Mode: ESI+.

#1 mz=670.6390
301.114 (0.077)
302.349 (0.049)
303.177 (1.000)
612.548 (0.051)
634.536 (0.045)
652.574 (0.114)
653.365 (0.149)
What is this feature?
Ion formula probably C45H82NO2+. The selected precursor is its M+2 isotope peak. Elutes at 29.2 min.

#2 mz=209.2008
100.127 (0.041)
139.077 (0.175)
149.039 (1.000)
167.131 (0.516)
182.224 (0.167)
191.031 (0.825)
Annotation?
Composition C13H25N2+; not identified further. This scan alone may not settle the call. Much of the strong signal is not assigned to this ion. Elutes at 29.0 min.

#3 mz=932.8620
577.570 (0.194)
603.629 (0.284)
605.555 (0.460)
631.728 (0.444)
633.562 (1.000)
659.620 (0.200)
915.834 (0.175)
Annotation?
Ion formula probably C59H114NO6+. Elutes at 29.2 min.

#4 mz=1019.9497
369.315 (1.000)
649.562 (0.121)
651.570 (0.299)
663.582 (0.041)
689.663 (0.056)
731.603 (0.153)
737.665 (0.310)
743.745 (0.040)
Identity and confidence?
Ion C72H123O2+, likely [M+H]+ of C72H122O2; structure open. This scan alone may not settle the call. Elutes at 29.1 min.
Chance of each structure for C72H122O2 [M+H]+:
  CC(C)CCCC(C)C1CCC2C3CC=C4CC(CCCCCCCCC=CCCCCCCCC(=O)OC5CCC6(C)C(=CCC7C6CCC6(C)C(C(C)CCCC(C)C)CCC76)C5)CCC4(C)C3CCC12C, p=0.25
  other, p=0.75
Fragment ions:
  369.315 C26H41O+
  743.745 C54H95+

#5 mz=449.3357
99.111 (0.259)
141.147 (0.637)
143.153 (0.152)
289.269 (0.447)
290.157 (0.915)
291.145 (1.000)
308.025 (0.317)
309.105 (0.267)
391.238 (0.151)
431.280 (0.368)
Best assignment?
Ion formula probably C26H45N2O4+. This scan alone may not settle the call. Much of the strong signal is not assigned to this ion. Elutes at 29.5 min.

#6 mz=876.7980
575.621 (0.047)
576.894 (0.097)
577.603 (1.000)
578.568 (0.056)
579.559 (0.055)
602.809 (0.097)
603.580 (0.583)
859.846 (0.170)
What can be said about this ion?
Ion formula probably C55H106NO6+. This scan alone may not settle the call. Elutes at 28.9 min.

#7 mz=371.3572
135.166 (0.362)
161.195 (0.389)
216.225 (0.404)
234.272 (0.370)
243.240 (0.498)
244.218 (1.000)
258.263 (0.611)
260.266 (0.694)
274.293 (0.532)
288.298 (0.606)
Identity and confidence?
Ion formula probably C27H45+. The selected precursor is its M+2 isotope peak. Elutes at 29.0 min.

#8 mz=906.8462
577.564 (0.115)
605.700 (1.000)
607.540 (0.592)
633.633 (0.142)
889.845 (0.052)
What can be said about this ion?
Ion formula probably C57H112NO6+. This scan alone may not settle the call. Elutes at 29.2 min.

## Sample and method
Source: Homo sapiens
Preparation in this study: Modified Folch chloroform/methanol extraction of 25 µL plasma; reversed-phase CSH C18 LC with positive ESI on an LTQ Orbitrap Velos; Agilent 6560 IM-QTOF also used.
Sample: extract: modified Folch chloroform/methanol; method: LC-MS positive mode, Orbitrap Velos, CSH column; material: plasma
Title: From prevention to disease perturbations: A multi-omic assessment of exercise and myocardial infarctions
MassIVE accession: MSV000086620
